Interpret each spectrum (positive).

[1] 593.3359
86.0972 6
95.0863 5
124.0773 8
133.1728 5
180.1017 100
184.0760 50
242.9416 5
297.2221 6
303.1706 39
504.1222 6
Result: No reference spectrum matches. No formula scored well. Low-mass fragments fit 95.0863 C7H11+, 86.0972 C5H12N+. Elutes at 4.4 min.

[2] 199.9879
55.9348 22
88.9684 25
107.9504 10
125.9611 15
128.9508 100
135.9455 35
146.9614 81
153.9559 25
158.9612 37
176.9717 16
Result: Likely inorganic or metal-containing ion. Elutes at 4.4 min.

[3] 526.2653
85.0284 11 C4H5O2+
141.0183 48 C6H5O4+
191.1067 49 C12H15O2+
205.1223 50 C13H17O2+
217.1221 11 C14H17O2+
245.1531 22 C16H21O2+
287.1997 100 C19H27O2+
288.2030 23
463.2326 46 C25H35O8+
464.2361 16
Result: Ion C26H40NO10+, likely [M+NH4]+ of C26H36O10; structure open. Likely class: Prenol lipids. Elutes at 4.5 min.

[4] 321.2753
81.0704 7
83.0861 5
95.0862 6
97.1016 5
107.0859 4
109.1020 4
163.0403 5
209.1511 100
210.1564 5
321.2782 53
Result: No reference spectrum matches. Ranked ion formulas (unconfirmed): C16H37N2O4+ (score 0.11, explains 75%). Low-mass fragments fit 95.0862 C7H11+, 81.0704 C6H9+. Elutes at 4.3 min.

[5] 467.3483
76.0395 16 C2H6NO2+
156.0768 15
158.0811 15 C7H12NO3+
175.1481 9 C13H19+
201.1636 12 C15H21+
321.2563 14 C24H33+
339.2685 21 C24H35O+
414.3002 100 C26H40NO3+
415.3034 31
432.3111 16 C26H42NO4+
Result: Likely Glycoursodeoxycholic acid, CC(CCC(=O)NCC(=O)O)C1CCC2C3C(O)CC4CC(O)CCC4(C)C3CCC12C or a close isomer (C26H43NO5, [M+NH4]+). Elutes at 4.4 min.

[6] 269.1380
153.0547 3
209.1172 100 C12H17O3+
210.1206 16
251.1271 10 C14H19O4+
269.1378 3 C14H21O5+ precursor
Result: Tentatively CCCCCc1oc(CCC(=O)O)c(C(=O)O)c1C (C14H20O5, [M+H]+). Elutes at 4.5 min.
Ranked candidates for C14H20O5 [M+H]+: CCCCCc1oc(CCC(=O)O)c(C(=O)O)c1C (0.64); not listed (0.36)

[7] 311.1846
57.0703 16 C4H9+
73.0292 8 C3H5O2+
153.0567 12
209.1172 100 C12H17O3+
210.1206 17
237.1119 90 C13H17O4+
238.1190 10 C13H18O4+•
255.1230 14 C13H19O5+
269.1160 8
311.1883 7 C17H27O5+ precursor
Result: Ion C17H27O5+, likely [M+H]+ of C17H26O5; structure open. Elutes at 4.5 min.

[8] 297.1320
81.0705 3
95.0864 3
107.0862 2
123.0816 3
133.0649 100 C9H9O+
134.0682 13
204.9350 3
232.9282 12
250.9379 6
280.2676 5
Result: Ion C15H21O6+, likely [M+H]+ of C15H20O6; structure open. Elutes at 4.5 min.

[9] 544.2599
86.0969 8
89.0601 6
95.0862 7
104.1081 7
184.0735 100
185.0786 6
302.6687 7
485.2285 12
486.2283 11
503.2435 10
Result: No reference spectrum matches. No formula scored well. Low-mass fragments fit 104.1081 C5H14NO+, 95.0862 C7H11+, 89.0601 C4H9O2+, 86.0969 C5H12N+. Elutes at 4.4 min.

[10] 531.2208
199.0220 6 C6H8NaO6+
309.1815 42 C19H26NaO2+
310.1846 9
355.1476 4
355.1876 90 C20H28NaO4+
356.1909 21
357.1982 2
485.2151 7 C25H34NaO8+
531.2203 100 C26H36NaO10+ precursor
Result: Ion C26H36NaO10+, likely [M+Na]+ of C26H36O10; structure open. Elutes at 4.5 min.

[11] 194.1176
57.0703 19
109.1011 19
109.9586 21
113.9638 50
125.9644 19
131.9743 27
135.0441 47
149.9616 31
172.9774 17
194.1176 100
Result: Ion formula probably C11H16NO2+. Elutes at 4.5 min.

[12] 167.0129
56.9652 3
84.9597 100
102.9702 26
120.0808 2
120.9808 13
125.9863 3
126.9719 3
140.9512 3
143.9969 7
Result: Likely inorganic or metal-containing ion. Elutes at 4.5 min.

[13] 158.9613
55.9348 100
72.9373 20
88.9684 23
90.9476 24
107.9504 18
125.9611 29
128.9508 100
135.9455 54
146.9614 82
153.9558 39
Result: Likely inorganic or metal-containing ion. Elutes at 4.4 min.

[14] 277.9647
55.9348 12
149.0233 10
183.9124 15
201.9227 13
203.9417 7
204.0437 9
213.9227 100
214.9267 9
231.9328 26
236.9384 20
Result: Likely inorganic or metal-containing ion. Elutes at 4.4 min.

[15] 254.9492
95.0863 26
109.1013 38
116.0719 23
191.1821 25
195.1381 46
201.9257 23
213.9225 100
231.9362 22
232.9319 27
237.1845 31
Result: Likely inorganic or metal-containing ion. This scan alone may not settle the call. Elutes at 4.4 min.

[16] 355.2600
81.0700 33 C6H9+
85.0284 100 C4H5O2+
93.0709 16 C7H9+
105.0708 20 C8H9+
107.0866 16 C8H11+
133.1027 17
145.1032 28
147.1186 20
159.1166 28 C12H15+
355.2639 52 C24H35O2+ precursor
Result: Ion formula probably C24H35O2+. Elutes at 4.4 min.

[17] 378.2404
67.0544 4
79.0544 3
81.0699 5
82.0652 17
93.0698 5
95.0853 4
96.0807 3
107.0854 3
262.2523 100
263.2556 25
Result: Ion formula C18H37NO5P+; adduct and structure open. Elutes at 4.5 min.

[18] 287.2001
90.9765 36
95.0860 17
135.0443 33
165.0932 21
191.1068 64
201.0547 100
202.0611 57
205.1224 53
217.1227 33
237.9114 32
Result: Ion formula probably C19H27O2+. Elutes at 4.5 min.

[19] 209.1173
57.0703 9 C4H9+
84.9597 37
102.9702 9
117.9608 7
125.9877 6
135.0441 14 C8H7O2+
139.0390 27 C7H7O3+
143.9969 14
153.0545 43 C8H9O3+
209.1172 100 C12H17O3+ precursor
Result: Ion formula probably C12H17O3+. May be an in-source fragment. Elutes at 4.5 min.

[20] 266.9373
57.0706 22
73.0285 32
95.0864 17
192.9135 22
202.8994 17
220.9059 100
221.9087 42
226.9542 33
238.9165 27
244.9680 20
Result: Likely inorganic or metal-containing ion. Elutes at 4.5 min.

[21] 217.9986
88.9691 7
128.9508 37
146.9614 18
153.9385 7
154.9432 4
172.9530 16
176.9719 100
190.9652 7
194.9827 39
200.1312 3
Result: Likely inorganic or metal-containing ion. Elutes at 4.5 min.

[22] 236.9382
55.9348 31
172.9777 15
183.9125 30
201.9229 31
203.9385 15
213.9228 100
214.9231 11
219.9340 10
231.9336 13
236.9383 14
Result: Likely inorganic or metal-containing ion. Elutes at 4.5 min.

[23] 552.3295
58.0657 4
59.0737 7
86.0972 18 C5H12N+
104.1069 74 C5H14NO+
120.1486 3
125.0012 5
180.8813 4
184.0734 100 C5H15NO4P+
185.0787 8
428.4254 4
Result: Tentatively the lipid LPC 18:2;O2 (C26H50NO9P, [M+H]+). Elutes at 4.4 min.

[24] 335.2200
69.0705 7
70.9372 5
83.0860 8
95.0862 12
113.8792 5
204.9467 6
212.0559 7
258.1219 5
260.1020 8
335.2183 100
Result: Ion formula probably C18H32NaO4+. This scan alone may not settle the call. Elutes at 4.5 min.

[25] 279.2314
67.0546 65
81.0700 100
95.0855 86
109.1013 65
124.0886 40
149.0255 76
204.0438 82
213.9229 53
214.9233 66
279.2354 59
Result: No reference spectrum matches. No formula scored well. Low-mass fragments fit 109.1013 C8H13+, 95.0855 C7H11+, 81.0700 C6H9+, 67.0546 C5H7+. Elutes at 4.3 min.

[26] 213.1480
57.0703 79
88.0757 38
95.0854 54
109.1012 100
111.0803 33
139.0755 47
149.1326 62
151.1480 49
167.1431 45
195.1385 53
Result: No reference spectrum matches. No formula scored well. Neutral losses: H2O to 195.1385, CH2O2 to 167.1431, CH2O2 + H2O to 149.1326. Low-mass fragments fit 151.1480 C11H19+, 149.1326 C11H17+, 109.1012 C8H13+, 95.0854 C7H11+, 57.0703 C4H9+. Elutes at 4.5 min.

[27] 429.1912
69.0337 16 C4H5O+
81.0342 4 C5H5O+
85.0292 8 C4H5O2+
119.0856 69 C9H11+
126.0236 9
129.0561 7
133.0649 100 C9H9O+
134.0700 10
135.0819 8
147.0659 6 C6H11O4+
Result: Ion formula probably C24H29O7+. Elutes at 4.3 min.

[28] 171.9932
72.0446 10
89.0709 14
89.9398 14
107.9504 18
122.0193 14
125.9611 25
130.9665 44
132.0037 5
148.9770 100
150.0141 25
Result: Likely inorganic or metal-containing ion. Elutes at 4.5 min.

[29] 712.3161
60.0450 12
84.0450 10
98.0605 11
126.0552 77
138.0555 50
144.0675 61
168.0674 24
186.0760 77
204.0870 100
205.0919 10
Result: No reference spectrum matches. No formula scored well. Low-mass fragments fit 84.0450 C4H6NO+, 60.0450 C2H6NO+. Elutes at 4.5 min.

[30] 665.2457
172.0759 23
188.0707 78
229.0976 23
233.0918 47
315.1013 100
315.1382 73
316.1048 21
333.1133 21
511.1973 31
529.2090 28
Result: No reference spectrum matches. No formula scored well. Elutes at 4.3 min.

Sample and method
Species: Homo sapiens
Instrument: Q Exactive
Preparation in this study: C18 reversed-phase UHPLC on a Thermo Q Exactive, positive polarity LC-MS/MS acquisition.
Material: blood plasma
Method: C18 RP-UHPLC, positive mode, Q Exactive
Dataset: ONR HumanStudy
Tags: Sleep
Accession: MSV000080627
